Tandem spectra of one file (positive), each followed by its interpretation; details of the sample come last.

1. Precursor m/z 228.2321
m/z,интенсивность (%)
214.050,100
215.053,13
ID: The ion is C14H30NO+. A better scan would help confirm this. Much of the strong signal is not assigned to this ion.

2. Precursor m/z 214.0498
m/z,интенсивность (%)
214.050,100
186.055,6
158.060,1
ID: [M+H]+ of C12H7NO3; best candidate, uncertain: Resorufin, O=c1ccc2nc3ccc(O)cc3oc-2c1.
Fragment ions: 158.060 C10H8NO+ (loss of C2O2) | 186.055 C11H8NO2+ (loss of CO) | 214.050 C12H8NO3+ (precursor)
Ranked candidates for C12H7NO3 [M+H]+: Resorufin, O=c1ccc2nc3ccc(O)cc3oc-2c1: 0.62 | 5-methylfuro[3,2-g]quinoline-4,9-dione, Cc1ccnc2c1C(=O)c1ccoc1C2=O: 0.05 | 10H-phenoxazine-3,4-dione, O=c1ccc2[nH]c3ccccc3oc=2c1=O: 0.03 | not listed: 0.30

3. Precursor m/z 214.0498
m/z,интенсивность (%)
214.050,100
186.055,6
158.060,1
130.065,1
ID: [M+H]+ of C12H7NO3; best candidate, uncertain: Resorufin, O=c1ccc2nc3ccc(O)cc3oc-2c1.
Fragment ions: 130.065 C9H8N+ (loss of C3O3) | 158.060 C10H8NO+ (loss of C2O2) | 186.055 C11H8NO2+ (loss of CO) | 214.050 C12H8NO3+ (precursor)
Ranked candidates for C12H7NO3 [M+H]+: Resorufin, O=c1ccc2nc3ccc(O)cc3oc-2c1: 0.62 | 5-methylfuro[3,2-g]quinoline-4,9-dione, Cc1ccnc2c1C(=O)c1ccoc1C2=O: 0.05 | 10H-phenoxazine-3,4-dione, O=c1ccc2[nH]c3ccccc3oc=2c1=O: 0.03 | not listed: 0.30
